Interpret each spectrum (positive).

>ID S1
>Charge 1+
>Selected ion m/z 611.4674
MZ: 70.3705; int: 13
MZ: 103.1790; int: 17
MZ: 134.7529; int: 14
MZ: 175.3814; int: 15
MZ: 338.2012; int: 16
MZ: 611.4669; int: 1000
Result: The ion is C37H64NaO5+. This scan alone may not settle the call. Retention 329 s. Collision energy 30.

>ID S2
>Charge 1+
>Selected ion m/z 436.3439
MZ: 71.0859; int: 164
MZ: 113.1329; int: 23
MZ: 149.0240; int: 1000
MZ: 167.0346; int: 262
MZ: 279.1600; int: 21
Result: Ion C26H46NO4+, likely [M+NH4]+ of C26H42O4; structure open. Retention 330 s. Collision energy 30.
Chance of each structure for C26H42O4 [M+NH4]+: Dinonyl phthalate, CCCCCCCCCOC(=O)c1ccccc1C(=O)OCCCCCCCCC: 0.11 | Octyl decyl phthalate, CCCCCCCCCCOC(=O)c1ccccc1C(=O)OCCCCCCCC: 0.05 | 1-O-heptyl 2-O-undecyl benzene-1,2-dicarboxylate, CCCCCCCCCCCOC(=O)c1ccccc1C(=O)OCCCCCCC: 0.04 | bis(2-ethylheptyl) benzene-1,2-dicarboxylate, CCCCCC(CC)COC(=O)c1ccccc1C(=O)OCC(CC)CCCCC: 0.03 | other: 0.77
Annotated peaks: 167.0346 = C8H7O4+ | 149.0240 = C8H5O3+ | 71.0859 = C5H11+

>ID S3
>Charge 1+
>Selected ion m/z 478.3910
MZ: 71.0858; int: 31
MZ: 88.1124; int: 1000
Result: Tentative composition C29H52NO4+. Retention 332 s. Collision energy 30.
Annotated peaks: 88.1124 = C5H14N+

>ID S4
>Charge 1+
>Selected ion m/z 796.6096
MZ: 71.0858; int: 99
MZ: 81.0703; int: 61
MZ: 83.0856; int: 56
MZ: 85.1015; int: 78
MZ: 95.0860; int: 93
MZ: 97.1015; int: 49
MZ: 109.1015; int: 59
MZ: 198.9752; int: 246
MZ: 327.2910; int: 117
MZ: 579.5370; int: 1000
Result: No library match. No confident formula. By mass alone: 109.1015 C8H13+, 95.0860 C7H11+, 85.1015 C6H13+, 83.0856 C6H11+, 81.0703 C6H9+, 71.0858 C5H11+. Retention 332 s. Collision energy 30.

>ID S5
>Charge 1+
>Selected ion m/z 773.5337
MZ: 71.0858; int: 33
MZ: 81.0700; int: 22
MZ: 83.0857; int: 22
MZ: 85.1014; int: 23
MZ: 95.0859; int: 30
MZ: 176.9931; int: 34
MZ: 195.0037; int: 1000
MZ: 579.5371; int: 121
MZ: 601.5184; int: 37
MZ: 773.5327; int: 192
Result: Tentative composition C40H79NaO10P+. Retention 333 s. Collision energy 30.
Annotated peaks: 773.5327 = C40H79NaO10P+ (precursor) | 579.5371 = C37H71O4+ loss of C3H8NaO6P | 195.0037 = C3H9NaO6P+

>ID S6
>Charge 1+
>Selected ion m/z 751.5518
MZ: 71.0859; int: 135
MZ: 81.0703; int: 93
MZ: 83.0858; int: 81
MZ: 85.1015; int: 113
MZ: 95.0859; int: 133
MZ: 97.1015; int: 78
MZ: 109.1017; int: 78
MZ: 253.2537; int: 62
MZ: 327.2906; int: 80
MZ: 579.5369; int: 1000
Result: Tentative composition C40H80O10P+. Retention 334 s. Collision energy 30.
Annotated peaks: 579.5369 = C37H71O4+ loss of C3H9O6P | 327.2906 = C20H39O3+ | 253.2537 = C17H33O+ | 109.1017 = C8H13+ | 97.1015 = C7H13+ | 95.0859 = C7H11+ | 85.1015 = C6H13+ | 83.0858 = C6H11+ | 81.0703 = C6H9+ | 71.0859 = C5H11+

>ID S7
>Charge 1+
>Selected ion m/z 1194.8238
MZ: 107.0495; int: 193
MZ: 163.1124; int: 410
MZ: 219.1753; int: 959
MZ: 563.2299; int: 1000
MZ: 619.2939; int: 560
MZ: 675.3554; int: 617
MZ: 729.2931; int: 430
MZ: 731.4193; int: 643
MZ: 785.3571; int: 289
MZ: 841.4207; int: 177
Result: Tentative composition C73H112NO12+. Retention 336 s. Collision energy 30.
Annotated peaks: 841.4207 = C49H61O12+ | 785.3571 = C45H53O12+ | 731.4193 = C44H59O9+ | 729.2931 = C41H45O12+ | 675.3554 = C40H51O9+ | 219.1753 = C15H23O+ | 163.1124 = C11H15O+ | 107.0495 = C7H7O+

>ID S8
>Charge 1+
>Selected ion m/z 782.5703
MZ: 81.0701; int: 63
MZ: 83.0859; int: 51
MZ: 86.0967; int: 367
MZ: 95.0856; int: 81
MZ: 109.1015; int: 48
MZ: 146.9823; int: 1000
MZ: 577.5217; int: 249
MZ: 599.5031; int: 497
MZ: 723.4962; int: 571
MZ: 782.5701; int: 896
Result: Tentative composition C42H82NNaO8P+. Likely class: Glycerophospholipids. Retention 337 s. Collision energy 30.
Annotated peaks: 782.5701 = C42H82NNaO8P+ (precursor) | 723.4962 = C39H73NaO8P+ loss of C3H9N | 599.5031 = C37H68NaO4+ loss of C5H14NO4P | 577.5217 = C37H69O4+ | 146.9823 = C2H5NaO4P+ | 109.1015 = C8H13+ | 95.0856 = C7H11+ | 86.0967 = C5H12N+ | 83.0859 = C6H11+ | 81.0701 = C6H9+

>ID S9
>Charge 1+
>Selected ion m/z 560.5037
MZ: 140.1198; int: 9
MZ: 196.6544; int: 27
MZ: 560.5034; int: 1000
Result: The ion is C34H67NNaO3+. Another ion of the same compound would help confirm this. Retention 342 s. Collision energy 30.

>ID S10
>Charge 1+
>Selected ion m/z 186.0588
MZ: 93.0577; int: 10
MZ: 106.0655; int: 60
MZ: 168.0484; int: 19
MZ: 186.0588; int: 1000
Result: Tentative composition C8H12NO2S+. The call may need more than this one scan. Retention 342 s. Collision energy 30.
Annotated peaks: 186.0588 = C8H12NO2S+ (precursor) | 168.0484 = C8H10NOS+ loss of H2O | 106.0655 = C7H8N+ loss of CH4O2S | 93.0577 = C6H7N+•

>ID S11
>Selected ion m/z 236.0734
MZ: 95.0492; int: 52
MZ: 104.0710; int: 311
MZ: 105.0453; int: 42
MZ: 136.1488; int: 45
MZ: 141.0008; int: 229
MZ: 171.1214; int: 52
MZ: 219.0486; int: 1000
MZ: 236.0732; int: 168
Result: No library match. No confident formula. By mass alone: 104.0710 C4H10NO2+, 95.0492 C6H7O+. Retention 343 s. Collision energy 30.

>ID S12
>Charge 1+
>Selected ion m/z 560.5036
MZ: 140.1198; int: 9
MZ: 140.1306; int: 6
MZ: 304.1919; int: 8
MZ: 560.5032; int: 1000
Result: The ion is C34H67NNaO3+. Another ion of the same compound would help confirm this. Retention 344 s. Collision energy 30.

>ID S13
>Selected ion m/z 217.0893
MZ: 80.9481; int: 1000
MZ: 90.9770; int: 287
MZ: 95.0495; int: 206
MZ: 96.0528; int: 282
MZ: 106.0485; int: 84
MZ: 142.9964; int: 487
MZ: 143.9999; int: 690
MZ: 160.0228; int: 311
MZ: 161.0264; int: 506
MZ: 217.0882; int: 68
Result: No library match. No confident formula. Neutral losses: C4H8 to 161.0264. By mass alone: 95.0495 C6H7O+. Retention 349 s. Collision energy 30.

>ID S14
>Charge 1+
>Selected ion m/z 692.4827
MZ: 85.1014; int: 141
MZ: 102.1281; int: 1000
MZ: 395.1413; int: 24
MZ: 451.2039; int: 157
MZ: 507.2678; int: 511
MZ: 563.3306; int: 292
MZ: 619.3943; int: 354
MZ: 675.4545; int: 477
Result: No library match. Formula candidates: C43H67NO4P+, score 0.33. Neutral losses: NH3 to 675.4545. By mass alone: 102.1281 C6H16N+, 85.1014 C6H13+. Retention 353 s. Collision energy 30.

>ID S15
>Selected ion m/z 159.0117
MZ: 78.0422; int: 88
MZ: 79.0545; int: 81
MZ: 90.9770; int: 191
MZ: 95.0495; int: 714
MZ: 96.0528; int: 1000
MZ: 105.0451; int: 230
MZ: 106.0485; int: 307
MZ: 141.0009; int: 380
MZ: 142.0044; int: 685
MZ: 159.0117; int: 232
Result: The ion is C6H7O3S+. Some main peaks are unassigned, so the spectrum may be mixed. The spectrum may be mixed. Retention 354 s. Collision energy 30.

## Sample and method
Species: Homo sapiens
MS platform: Thermo Q Exactive Plus Orbitrap
Sample: material: jejunum lumen supernatant; method: CSH, positive mode; time: time point 8; factor: Time point 8
Project: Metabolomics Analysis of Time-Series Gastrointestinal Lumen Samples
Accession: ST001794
